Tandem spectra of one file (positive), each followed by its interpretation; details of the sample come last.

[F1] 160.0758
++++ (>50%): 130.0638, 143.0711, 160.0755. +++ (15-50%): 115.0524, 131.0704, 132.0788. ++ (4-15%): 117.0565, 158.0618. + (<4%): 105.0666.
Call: Best ion formula, uncertain: C10H10NO+. A better scan would help confirm this. RT 0.4 min.

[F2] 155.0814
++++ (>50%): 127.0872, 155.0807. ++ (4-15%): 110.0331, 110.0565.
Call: Ion C7H11N2O2+, likely [M+H]+ of C7H10N2O2; structure open. RT 0.4 min.
Ranked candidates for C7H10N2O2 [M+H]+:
3-amino-6-(oxiran-2-ylidene)piperidin-2-one, NC1CCC(=C2CO2)NC1=O, p=0.26
3-propylidenepiperazine-2,5-dione, CCC=C1NC(=O)CNC1=O, p=0.04
something else, p=0.70
Peaks:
127.0872: C6H11N2O+ loss of CO
155.0807: precursor

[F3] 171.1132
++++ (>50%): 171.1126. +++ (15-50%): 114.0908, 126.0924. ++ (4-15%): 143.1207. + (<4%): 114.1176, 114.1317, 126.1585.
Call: The ion is C8H15N2O2+. A better scan would help confirm this. RT 1.3 min.

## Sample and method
Species: Salinispora fenicalii
Acquired on: 6520 Quadrupole Time-of-Flight LC/MS
Preparation in this study: Cultures grown in A1 medium, extracted with ethyl acetate at day 7 and 12; LC-MS on an Agilent 6520 Q-TOF, positive ionization.
Time: day 7
Setting: isolation site: Fiji
Strain: CNT_569
Medium: A1 medium
Extract: ethyl acetate
Project: Salinispora chemotyping project
Tags: salinispora
